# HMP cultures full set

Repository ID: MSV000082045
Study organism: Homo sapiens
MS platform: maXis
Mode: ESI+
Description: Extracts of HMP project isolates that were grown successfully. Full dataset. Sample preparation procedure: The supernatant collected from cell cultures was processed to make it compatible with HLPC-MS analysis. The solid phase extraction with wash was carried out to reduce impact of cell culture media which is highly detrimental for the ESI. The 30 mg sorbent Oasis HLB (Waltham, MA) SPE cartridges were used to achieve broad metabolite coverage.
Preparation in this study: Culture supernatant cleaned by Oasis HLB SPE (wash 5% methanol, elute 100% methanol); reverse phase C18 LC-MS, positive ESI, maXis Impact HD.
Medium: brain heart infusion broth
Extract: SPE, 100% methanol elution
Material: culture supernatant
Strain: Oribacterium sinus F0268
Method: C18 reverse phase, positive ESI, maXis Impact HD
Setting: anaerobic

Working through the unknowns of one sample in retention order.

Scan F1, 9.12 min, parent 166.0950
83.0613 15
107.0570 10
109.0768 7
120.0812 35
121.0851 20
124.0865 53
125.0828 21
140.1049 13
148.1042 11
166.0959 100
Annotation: Ion formula probably C8H12N3O+. Confidence 0.59.
Peak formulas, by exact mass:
83.0613 C4H7N2+
109.0768 C6H9N2+
124.0865 C6H10N3+
166.0959 precursor

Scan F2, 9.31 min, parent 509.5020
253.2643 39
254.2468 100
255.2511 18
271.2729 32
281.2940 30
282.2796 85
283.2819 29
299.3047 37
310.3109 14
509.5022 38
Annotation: [M+H]+ of C32H64N2O2; probably N-[2-(tetradecanoylamino)ethyl]hexadecanamide, CCCCCCCCCCCCCCCC(=O)NCCNC(=O)CCCCCCCCCCCCC or a near isomer. Confidence 0.71.
Possible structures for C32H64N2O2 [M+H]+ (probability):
N-[2-(tetradecanoylamino)ethyl]hexadecanamide, CCCCCCCCCCCCCCCC(=O)NCCNC(=O)CCCCCCCCCCCCC: 0.71
something else: 0.29
Peak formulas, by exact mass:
253.2643 C16H33N2+
254.2468 C16H32NO+
271.2729 C16H35N2O+
281.2940 C18H37N2+
282.2796 C18H36NO+
299.3047 C18H39N2O+
310.3109 C20H40NO+
509.5022 precursor

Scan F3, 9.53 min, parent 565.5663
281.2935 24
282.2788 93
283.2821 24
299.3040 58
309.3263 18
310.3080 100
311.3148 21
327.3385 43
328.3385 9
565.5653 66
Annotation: [M+H]+ of C36H72N2O2; probably N-[2-(hexadecanoylamino)ethyl]octadecanamide, CCCCCCCCCCCCCCCCCC(=O)NCCNC(=O)CCCCCCCCCCCCCCC or a near isomer. Likely class: Fatty Acyls. Confidence 0.73.
Possible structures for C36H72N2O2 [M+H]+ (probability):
N-[2-(hexadecanoylamino)ethyl]octadecanamide, CCCCCCCCCCCCCCCCCC(=O)NCCNC(=O)CCCCCCCCCCCCCCC: 0.73
something else: 0.27
Peak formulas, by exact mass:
281.2935 C18H37N2+
282.2788 C18H36NO+
299.3040 C18H39N2O+
309.3263 C20H41N2+
310.3080 C20H40NO+
327.3385 C20H43N2O+
565.5653 precursor

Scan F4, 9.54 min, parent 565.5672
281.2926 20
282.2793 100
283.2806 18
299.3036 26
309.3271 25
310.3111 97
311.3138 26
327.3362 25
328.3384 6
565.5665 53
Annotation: [M+H]+ of C36H72N2O2; probably N-[2-(hexadecanoylamino)ethyl]octadecanamide, CCCCCCCCCCCCCCCCCC(=O)NCCNC(=O)CCCCCCCCCCCCCCC or a near isomer. Likely class: Fatty Acyls. Confidence 0.73.
Possible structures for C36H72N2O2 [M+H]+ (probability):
N-[2-(hexadecanoylamino)ethyl]octadecanamide, CCCCCCCCCCCCCCCCCC(=O)NCCNC(=O)CCCCCCCCCCCCCCC: 0.73
something else: 0.27
Peak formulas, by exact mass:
281.2926 C18H37N2+
282.2793 C18H36NO+
299.3036 C18H39N2O+
309.3271 C20H41N2+
310.3111 C20H40NO+
327.3362 C20H43N2O+
565.5665 precursor

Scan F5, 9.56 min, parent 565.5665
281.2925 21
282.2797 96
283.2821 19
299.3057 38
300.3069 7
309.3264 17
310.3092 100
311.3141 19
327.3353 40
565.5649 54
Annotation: [M+H]+ of C36H72N2O2; probably N-[2-(hexadecanoylamino)ethyl]octadecanamide, CCCCCCCCCCCCCCCCCC(=O)NCCNC(=O)CCCCCCCCCCCCCCC or a near isomer. Likely class: Fatty Acyls. Confidence 0.73.
Possible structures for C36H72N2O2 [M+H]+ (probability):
N-[2-(hexadecanoylamino)ethyl]octadecanamide, CCCCCCCCCCCCCCCCCC(=O)NCCNC(=O)CCCCCCCCCCCCCCC: 0.73
something else: 0.27
Peak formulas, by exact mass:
281.2925 C18H37N2+
282.2797 C18H36NO+
299.3057 C18H39N2O+
309.3264 C20H41N2+
310.3092 C20H40NO+
327.3353 C20H43N2O+
565.5649 precursor

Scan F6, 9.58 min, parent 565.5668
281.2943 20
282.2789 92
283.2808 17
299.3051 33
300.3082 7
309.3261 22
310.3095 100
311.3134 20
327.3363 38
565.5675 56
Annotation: [M+H]+ of C36H72N2O2; probably N-[2-(hexadecanoylamino)ethyl]octadecanamide, CCCCCCCCCCCCCCCCCC(=O)NCCNC(=O)CCCCCCCCCCCCCCC or a near isomer. Likely class: Fatty Acyls. Confidence 0.73.
Possible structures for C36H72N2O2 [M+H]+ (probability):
N-[2-(hexadecanoylamino)ethyl]octadecanamide, CCCCCCCCCCCCCCCCCC(=O)NCCNC(=O)CCCCCCCCCCCCCCC: 0.73
something else: 0.27
Peak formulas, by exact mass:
281.2943 C18H37N2+
282.2789 C18H36NO+
299.3051 C18H39N2O+
309.3261 C20H41N2+
310.3095 C20H40NO+
327.3363 C20H43N2O+
565.5675 precursor

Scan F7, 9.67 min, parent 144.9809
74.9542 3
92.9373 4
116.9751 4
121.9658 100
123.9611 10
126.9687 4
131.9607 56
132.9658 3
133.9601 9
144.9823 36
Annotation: Reads as inorganic or metal-containing ion. Confidence 0.80.

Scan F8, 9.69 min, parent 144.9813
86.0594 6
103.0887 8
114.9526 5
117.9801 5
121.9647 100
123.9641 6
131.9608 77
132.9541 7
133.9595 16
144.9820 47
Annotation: Reads as inorganic or metal-containing ion. Confidence 0.80.

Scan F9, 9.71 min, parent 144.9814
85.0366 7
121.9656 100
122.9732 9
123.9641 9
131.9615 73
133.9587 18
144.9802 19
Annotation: Reads as inorganic or metal-containing ion. Confidence 0.80.

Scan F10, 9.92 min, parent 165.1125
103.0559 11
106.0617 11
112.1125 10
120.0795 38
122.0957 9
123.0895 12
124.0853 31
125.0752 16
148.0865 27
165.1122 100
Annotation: Ion formula probably C8H13N4+. A better scan would help confirm this.

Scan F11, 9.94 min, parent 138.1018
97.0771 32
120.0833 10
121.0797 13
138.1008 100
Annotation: Ion formula probably C7H12N3+. A better scan would help confirm this.
